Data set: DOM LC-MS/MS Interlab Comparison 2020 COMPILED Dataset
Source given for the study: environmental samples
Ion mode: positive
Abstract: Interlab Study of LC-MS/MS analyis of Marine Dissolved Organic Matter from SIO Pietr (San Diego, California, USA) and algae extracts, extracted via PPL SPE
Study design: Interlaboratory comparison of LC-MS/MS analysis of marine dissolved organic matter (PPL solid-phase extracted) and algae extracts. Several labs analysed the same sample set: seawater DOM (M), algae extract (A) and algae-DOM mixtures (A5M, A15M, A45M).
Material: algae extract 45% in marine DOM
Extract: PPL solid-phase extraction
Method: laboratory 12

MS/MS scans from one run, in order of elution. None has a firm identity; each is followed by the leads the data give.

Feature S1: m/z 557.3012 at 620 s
	313.2751	100 C19H37O3+
	57.0711	49 C4H9+
	239.2380	47 C16H31O+
	71.0867	45 C5H11+
	95.0866	39 C7H11+
	85.1023	33 C6H13+
	109.1021	22 C8H13+
	81.0710	22 C6H9+
	83.0867	19 C6H11+
	69.0711	13 C5H9+
	123.1176	13 C9H15+
	97.1022	12 C7H13+
	67.0554	11 C5H7+
	314.2787	11
	257.2497	8 C16H33O2+
	137.1334	5 C10H17+
	57.0348	5 C3H5O+
	75.0452	4 C3H7O2+
ID: Likely the lipid SQMG 16:0 (C25H48O11S, [M+H]+).

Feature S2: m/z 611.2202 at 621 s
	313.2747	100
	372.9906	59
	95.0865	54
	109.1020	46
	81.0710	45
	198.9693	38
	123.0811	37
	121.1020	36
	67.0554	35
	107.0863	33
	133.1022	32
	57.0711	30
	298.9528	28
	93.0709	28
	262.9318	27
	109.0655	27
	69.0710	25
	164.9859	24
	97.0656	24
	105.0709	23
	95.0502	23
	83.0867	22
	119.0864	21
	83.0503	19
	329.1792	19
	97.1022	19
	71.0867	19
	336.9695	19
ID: By mass alone: 119.0864 C9H11+, 109.1020 C8H13+, 107.0863 C8H11+, 105.0709 C8H9+, 97.1022 C7H13+, 97.0656 C6H9O+, 95.0865 C7H11+, 95.0502 C6H7O+, 93.0709 C7H9+, 83.0867 C6H11+, 83.0503 C5H7O+, 81.0710 C6H9+, 71.0867 C5H11+, 69.0710 C5H9+, 67.0554 C5H7+, 57.0711 C4H9+. Candidate ion formulas, none certain: C26H43O12S2+ 0.40.

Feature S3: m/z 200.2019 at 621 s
	200.2018	100 precursor
	88.0767	15 C4H10NO+
	102.0923	9 C5H12NO+ (C7H14 lost)
	57.0711	7 C4H9+
	74.0612	4 C3H8NO+
	123.1175	3 C9H15+ (C3H11NO lost)
	81.0710	3 C6H9+
	71.0867	3 C5H11+
	116.1079	2 C6H14NO+ (C6H12 lost)
	158.1546	2 C9H20NO+ (C3H6 lost)
	95.0866	2 C7H11+
	83.0866	2 C6H11+
	67.0554	2 C5H7+
	69.0710	2 C5H9+
	159.1178	2
	145.1020	1
	55.0554	1 C4H7+
	109.1021	1 C8H13+ (C4H13NO lost)
	71.0504	1 C4H7O+
	100.0769	1 C5H10NO+
	173.1335	1
	107.0864	1 C8H11+ (C4H15NO lost)
	130.1236	1 C7H16NO+ (C5H10 lost)
	97.1023	1 C7H13+
	97.0656	1 C6H9O+
	85.1024	1 C6H13+
	183.0813	1
	131.0864	1
ID: [M+H]+ of C12H25NO; probably Dodecanamide, CCCCCCCCCCCC(N)=O or a near isomer. Class: Fatty Acyls.
Chance of each structure for C12H25NO [M+H]+: Dodecanamide, CCCCCCCCCCCC(N)=O 0.74 | none of these 0.26

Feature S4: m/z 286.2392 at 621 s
	254.2126	100 C15H28NO2+ (CH4O lost)
	95.0866	29 C7H11+
	177.1282	25
	81.0710	23 C6H9+
	135.1176	23 C10H15+
	109.1021	21 C8H13+
	191.1803	17 C14H23+ (C2H9NO3 lost)
	69.0711	17 C5H9+
	159.1176	16
	67.0554	16 C5H7+
	208.2070	16 C14H26N+ (C2H6O3 lost)
	209.1546	15 C13H21O2+ (C3H11NO lost)
	121.1021	14
	83.0867	13 C6H11+
	209.1910	12 C14H25O+ (C2H7NO2 lost)
	255.2171	12
	93.0709	11 C7H9+
	97.1022	11 C7H13+
	107.0865	9 C8H11+
	149.1335	8 C11H17+
	97.0658	8 C6H9O+
	111.0813	8 C7H11O+
	57.0711	7 C4H9+
	152.1443	7 C10H18N+
	71.0867	7 C5H11+
	133.1022	6
	111.1176	6 C8H15+
	226.2174	6 C14H28NO+ (C2H4O2 lost)
ID: Best ion formula, uncertain: C16H32NO3+.

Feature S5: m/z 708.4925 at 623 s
	89.0608	100 C4H9O2+
	133.0866	65
	57.0711	61 C4H9+
	259.1551	39 C13H23O5+
	277.2176	37 C18H29O2+
	511.3652	35
	233.1911	31 C16H25O+
	327.2543	31 C19H35O4+
	87.0451	26 C4H7O2+
	121.0657	24 C8H9O+
	95.0866	22 C7H11+
	125.0968	22 C8H13O+
	177.1135	21 C8H17O4+
	81.0709	17 C6H9+
	227.1286	17 C12H19O4+
	147.0810	15 C10H11O+
	109.1020	14 C8H13+
	97.1022	14 C7H13+
	311.2589	14 C19H35O3+
	203.1282	14 C10H19O4+
	165.0918	13 C10H13O2+
	83.0867	13 C6H11+
	708.4991	13 precursor
	123.0810	13
	67.0554	12 C5H7+
	189.1129	11 C9H17O4+
	93.0710	10 C7H9+
	135.0814	10
ID: Best ion formula, uncertain: C36H70NO12+.
Chance of each structure for C36H66O12 [M+NH4]+: CCCCCCCCc1ccc(OCCOCCOCCOCCOCCOCCOCCOCCOCCOCCOCCO)cc1 0.10 | Octoxynol-11, CC(C)(C)CC(C)(C)c1ccc(OCCOCCOCCOCCOCCOCCOCCOCCOCCOCCOCCO)cc1 0.04 | none of these 0.86

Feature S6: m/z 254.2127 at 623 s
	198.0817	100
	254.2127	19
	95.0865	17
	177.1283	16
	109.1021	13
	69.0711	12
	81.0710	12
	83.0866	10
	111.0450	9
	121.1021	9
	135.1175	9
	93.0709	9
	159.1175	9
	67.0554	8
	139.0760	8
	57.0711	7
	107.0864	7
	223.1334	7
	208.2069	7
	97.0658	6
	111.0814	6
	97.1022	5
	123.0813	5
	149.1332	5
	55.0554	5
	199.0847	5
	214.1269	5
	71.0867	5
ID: C15H28NO2+; most likely C15H24O2 as [M+NH4]+. No structure assigned.

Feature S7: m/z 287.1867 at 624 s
	254.2125	100
	177.1282	88 C12H17O+
	159.1176	63 C12H15+
	95.0865	57 C7H11+
	81.0710	54 C6H9+
	209.1544	53 C13H21O2+ (C2H6O3 lost)
	106.0872	45
	135.1174	44 C10H15+
	255.2164	40
	67.0554	37 C5H7+
	93.0708	30 C7H9+
	109.1021	29 C8H13+
	121.1020	28
	69.0711	27 C5H9+
	83.0867	24 C6H11+
	133.1019	24
	88.0768	21
	107.0864	20 C8H11+
	149.1331	20 C11H17+
	191.1802	20 C14H23+ (CH4O5 lost)
	57.0711	20 C4H9+
	111.0451	19 C6H7O2+
	119.0864	18 C9H11+
	208.2070	17
	223.1329	17 C13H19O3+ (C2H8O2 lost)
	139.0761	16 C8H11O2+
	97.1022	15 C7H13+
	71.0867	15 C5H11+
ID: C15H27O5+; most likely C15H26O5 as [M+H]+. No structure assigned.

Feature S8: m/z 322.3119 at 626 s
	322.3115	100 precursor
	95.0865	26 C7H11+
	109.1021	23 C8H13+
	81.0710	22 C6H9+
	196.2068	22 C13H26N+
	86.0975	20 C5H12N+
	72.0819	20 C4H10N+
	121.1020	19
	69.0709	16 C5H9+
	93.0709	15 C7H9+
	107.0864	15 C8H11+
	109.0657	15 C7H9O+
	123.0812	14
	119.0863	13 C9H11+
	83.0866	12 C6H11+
	67.0554	11 C5H7+
	137.0968	11 C9H13O+
	135.1173	10 C10H15+
	133.1020	10
	305.2119	9
	123.1176	9 C9H15+
	273.1862	9
	147.1174	9 C11H15+
	57.0711	8 C4H9+
	291.1963	8
	97.0657	8 C6H9O+
	149.1331	8 C11H17+
	210.2226	8 C14H28N+
ID: Best ion formula, uncertain: C21H40NO+. This scan alone may not settle the call.

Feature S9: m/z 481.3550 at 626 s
	170.1183	100
	125.0969	38 C8H13O+
	97.1022	30 C7H13+
	107.0864	29 C8H11+
	83.0866	25 C6H11+
	81.0710	20 C6H9+
	95.0865	19 C7H11+
	135.0811	17
	67.0554	17 C5H7+
	57.0711	15 C4H9+
	142.1234	15
	109.1021	14 C8H13+
	153.0917	14 C9H13O2+
	481.3497	14 precursor
	55.0554	12 C4H7+
	69.0710	12 C5H9+
	189.1130	12 C9H17O4+
	124.1129	11
	79.0553	10 C6H7+
	71.0867	10 C5H11+
	93.0709	10 C7H9+
	123.0813	9
	123.1176	9 C9H15+
	121.1020	8
	85.1023	6 C6H13+
	135.1174	5 C10H15+
	171.1026	5 C9H15O3+
	111.0814	5 C7H11O+
ID: Best ion formula, uncertain: C28H49O6+. This scan alone may not settle the call.

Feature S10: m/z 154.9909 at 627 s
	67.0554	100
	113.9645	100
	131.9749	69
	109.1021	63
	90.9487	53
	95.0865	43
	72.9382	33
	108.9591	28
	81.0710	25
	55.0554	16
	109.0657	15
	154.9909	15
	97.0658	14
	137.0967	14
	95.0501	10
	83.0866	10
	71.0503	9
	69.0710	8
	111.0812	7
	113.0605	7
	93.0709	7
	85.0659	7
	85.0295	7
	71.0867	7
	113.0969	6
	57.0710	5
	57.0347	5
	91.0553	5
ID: Likely iron adduct ion: FeC4H7N2O+.

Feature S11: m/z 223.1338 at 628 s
	223.1327	100 precursor
	149.0240	80
	181.1230	63 C11H17O2+ (C2H2O lost)
	153.0553	51 C8H9O3+ (C5H10 lost)
	107.0865	48 C8H11+
	163.1124	48 C11H15O+ (C2H4O2 lost)
	93.0709	46 C7H9+
	153.1281	43 C10H17O+ (C3H2O2 lost)
	95.0865	43 C7H11+
	121.1019	42
	109.0657	39 C7H9O+
	205.1233	37 C13H17O2+ (H2O lost)
	135.1176	36 C10H15+ (C3H4O3 lost)
	81.0709	35 C6H9+
	97.0658	31 C6H9O+
	113.9645	31
	123.0812	30
	109.1021	28 C8H13+
	177.1282	28 C12H17O+ (CH2O2 lost)
	159.9698	28
	69.0710	26 C5H9+
	125.0605	25 C7H9O2+ (C6H10O lost)
	145.1018	24 C11H13+ (C2H6O3 lost)
	149.0968	24 C10H13O+ (C3H6O2 lost)
	83.0502	22 C5H7O+
	111.0449	21 C6H7O2+
	131.9750	21
	149.1334	21 C11H17+ (C2H2O3 lost)
ID: Composition C13H19O3+; not identified further.

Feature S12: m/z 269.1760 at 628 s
	195.1388	100 C12H19O2+ (C3H6O2 lost)
	109.1021	32 C8H13+
	57.0711	23 C4H9+
	95.0865	20 C7H11+
	149.1332	18 C11H17+
	139.0760	18 C8H11O2+
	135.0811	16
	83.0866	16 C6H11+
	107.0864	15 C8H11+
	81.0710	15 C6H9+
	137.0967	15 C9H13O+
	151.1488	15 C11H19+
	228.2332	15
	69.0710	14 C5H9+
	121.1020	14
	123.0812	14
	269.1767	13 precursor
	191.1440	12 C13H19O+ (C2H6O3 lost)
	93.0709	12 C7H9+
	123.1176	11 C9H15+
	195.1023	11 C11H15O3+ (C4H10O lost)
	125.0968	11 C8H13O+
	135.1175	10 C10H15+
	67.0554	10 C5H7+
	193.1596	10 C13H21O+ (C2H4O3 lost)
	111.0813	9 C7H11O+
	167.1440	8 C11H19O+
	196.1422	8
ID: C15H25O4+; most likely C15H24O4 as [M+H]+. No structure assigned.

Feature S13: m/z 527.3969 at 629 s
	133.1017	100
	109.1021	67 C8H13+
	527.3980	62 precursor
	151.1124	61 C10H15O+
	95.0865	47 C7H11+
	57.0711	46 C4H9+
	81.0709	46 C6H9+
	67.0553	41 C5H7+
	71.0867	36 C5H11+
	215.1284	36 C11H19O4+
	161.0966	36 C11H13O+
	91.0552	33 C7H7+
	107.0865	32 C8H11+
	179.1073	31 C11H15O2+
	83.0865	27 C6H11+
	89.0607	27
	271.1547	27 C14H23O5+
	69.0710	27 C5H9+
	105.0707	25 C8H9+
	123.1176	24 C9H15+
	313.2745	23 C19H37O3+
	93.0710	23 C7H9+
	85.1022	23 C6H13+
	119.0863	20 C9H11+
	97.1021	18 C7H13+
	123.0811	18
	121.1020	18
	133.0870	18
ID: C30H55O7+; most likely C30H54O7 as [M+H]+. No structure assigned.

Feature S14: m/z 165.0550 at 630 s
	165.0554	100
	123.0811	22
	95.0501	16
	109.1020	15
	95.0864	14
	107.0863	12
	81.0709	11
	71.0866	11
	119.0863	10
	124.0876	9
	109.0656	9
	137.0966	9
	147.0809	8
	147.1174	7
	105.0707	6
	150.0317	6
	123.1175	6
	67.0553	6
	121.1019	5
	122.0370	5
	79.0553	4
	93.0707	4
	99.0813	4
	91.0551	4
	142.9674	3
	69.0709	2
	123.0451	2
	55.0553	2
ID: Composition C9H9O3+; not identified further.

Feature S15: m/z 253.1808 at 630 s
	198.0816	100
	253.1811	46 precursor
	95.0865	18 C7H11+
	81.0710	15 C6H9+
	109.1021	14 C8H13+
	225.1492	13 C13H21O3+ (C2H4 lost)
	69.0710	11 C5H9+
	123.0812	11
	221.1544	11 C14H21O2+ (CH4O lost)
	133.1019	11
	107.0865	10 C8H11+
	83.0867	9 C6H11+
	123.1175	9 C9H15+
	93.0709	9 C7H9+
	121.1020	9
	235.1702	8 C15H23O2+ (H2O lost)
	175.1488	8 C13H19+ (C2H6O3 lost)
	109.0656	8 C7H9O+
	67.0554	8 C5H7+
	119.0864	7 C9H11+
	225.1847	7
	57.0711	7 C4H9+
	137.0967	7 C9H13O+
	97.0658	6 C6H9O+
	111.0814	6 C7H11O+
	147.1175	6 C11H15+
	189.1642	6 C14H21+ (CH2O2 + H2O lost)
	95.0502	6 C6H7O+
ID: Composition C15H25O3+; not identified further.

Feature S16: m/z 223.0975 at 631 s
	149.0240	100 C8H5O3+ (C4H10O lost)
	153.1280	40
	153.0552	38 C8H9O3+ (C4H6O lost)
	163.1124	22
	93.0708	21 C7H9+
	205.1231	21
	181.1230	20
	135.1174	20 C10H15+ (C2O4 lost)
	95.0865	20 C7H11+
	107.0864	18 C8H11+
	81.0710	18 C6H9+
	97.0657	18 C6H9O+
	177.0554	18 C10H9O3+ (C2H6O lost)
	177.1281	15
	121.1019	15
	83.0502	14 C5H7O+
	113.9645	14
	125.0605	14 C7H9O2+ (C5H6O2 lost)
	109.1020	12 C8H13+
	109.0657	12 C7H9O+
	69.0710	12 C5H9+
	145.1018	12 C11H13+ (CH2O4 lost)
	159.9698	12
	67.0554	10 C5H7+
	123.0812	10
	149.0966	10 C10H13O+ (C2H2O3 lost)
	113.0605	10 C6H9O2+
	83.0866	10 C6H11+
ID: [M+H]+ of C12H14O4, probably Diethyl phthalate, CCOC(=O)c1ccccc1C(=O)OCC.
Chance of each structure for C12H14O4 [M+H]+: Diethyl phthalate, CCOC(=O)c1ccccc1C(=O)OCC 0.77 | none of these 0.23

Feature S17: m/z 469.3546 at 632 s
	83.0866	100 C6H11+
	469.3545	62 precursor
	175.0974	51 C8H15O4+
	111.0813	44 C7H11O+
	57.0711	39 C4H9+
	71.0867	32 C5H11+
	95.0865	32 C7H11+
	69.0710	26 C5H9+
	55.0554	24 C4H7+
	81.0710	21 C6H9+
	85.1023	20 C6H13+
	109.1021	20 C8H13+
	67.0554	14 C5H7+
	157.0868	13 C8H13O3+
	213.1124	11 C11H17O4+
	129.0916	11 C7H13O2+
	123.1175	9 C9H15+
	97.1022	9 C7H13+
	139.0759	8 C8H11O2+
	93.0708	7 C7H9+
	239.2381	6 C16H31O+
	89.0607	6
	123.0812	6
	97.0659	6 C6H9O+
	121.1020	5
	107.0866	5 C8H11+
	119.0860	5 C9H11+
	109.0658	4 C7H9O+
ID: Best ion formula, uncertain: C27H49O6+.

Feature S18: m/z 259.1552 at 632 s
	125.0968	100 C8H13O+
	97.1021	76 C7H13+
	259.1524	37
	189.1130	34 C9H17O4+ (C4H6O lost)
	203.1284	31 C10H19O4+ (C3H4O lost)
	107.0864	29 C8H11+
	83.0866	25 C6H11+
	55.0554	22 C4H7+
	135.0811	17
	57.0347	15 C3H5O+
	67.0554	15 C5H7+
	81.0710	13 C6H9+
	153.0916	11 C9H13O2+
	79.0553	11 C6H7+
	93.0709	9 C7H9+
	69.0710	9 C5H9+
	171.1015	9
	109.1021	8 C8H13+
	69.0346	6 C4H5O+
	95.0866	6 C7H11+
	163.1491	5 C12H19+ (CH4O5 lost)
	121.1021	5
	157.1227	5 C9H17O2+
	126.1002	5
	143.1071	5 C8H15O2+
	111.0813	5 C7H11O+
	171.1169	5
	185.1326	5
ID: C13H23O5+; most likely C13H22O5 as [M+H]+. No structure assigned.
Chance of each structure for C13H22O5 [M+H]+: COC(=O)CCCCCCCC(=O)OCC1CO1 (in silico) 0.05 | 9-[(3-methyloxiran-2-yl)methoxy]-9-oxononanoic acid, CC1OC1COC(=O)CCCCCCCC(=O)O 0.04 | 10-(oxiran-2-ylmethoxy)-10-oxodecanoic acid, O=C(O)CCCCCCCCC(=O)OCC1CO1 0.03 | none of these 0.88

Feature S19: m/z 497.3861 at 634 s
	125.0968	100 C8H13O+
	497.3867	88 precursor
	97.1021	78 C7H13+
	57.0711	45 C4H9+
	203.1285	44 C10H19O4+
	71.0867	37 C5H11+
	83.0866	33 C6H11+
	95.0865	32 C7H11+
	107.0864	27 C8H11+
	55.0554	27 C4H7+
	85.1022	26 C6H13+
	81.0709	26 C6H9+
	67.0554	22 C5H7+
	109.1021	19 C8H13+
	135.0809	16
	69.0710	15 C5H9+
	153.0918	14 C9H13O2+
	157.1231	8 C9H17O2+
	79.0553	8 C6H7+
	123.1174	8 C9H15+
	93.0708	8 C7H9+
	239.2382	6 C16H31O+
	184.1341	6
	139.0759	5 C8H11O2+
	171.1026	5 C9H15O3+
	69.0346	5 C4H5O+
	111.0812	5 C7H11O+
	126.1002	4
ID: Best ion formula, uncertain: C29H53O6+.
